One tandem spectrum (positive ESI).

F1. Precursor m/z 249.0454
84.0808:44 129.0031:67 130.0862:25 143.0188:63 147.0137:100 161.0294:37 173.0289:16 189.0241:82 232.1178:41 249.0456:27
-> Mass differences fit C2H4O2 to 189.0241. No confident formula. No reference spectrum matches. Elutes at 18 s.

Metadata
Sample origin: Mus musculus
Mass spectrometer: Q Exactive
Preparation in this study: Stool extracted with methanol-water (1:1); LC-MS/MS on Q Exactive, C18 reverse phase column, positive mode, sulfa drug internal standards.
Time: pre sleep deprivation
Extract: methanol-water (1:1)
Sleep: ad libitum
Method: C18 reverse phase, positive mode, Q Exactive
Material: stool
Strain: C57BL/6N
Treatment: MV
Latitude and longitude as deposited: 42.06 N, 87.67 W
Project: ONR Primary - Stool
Keywords: sleep, GNPS, ONR, Stool, Metabolomics
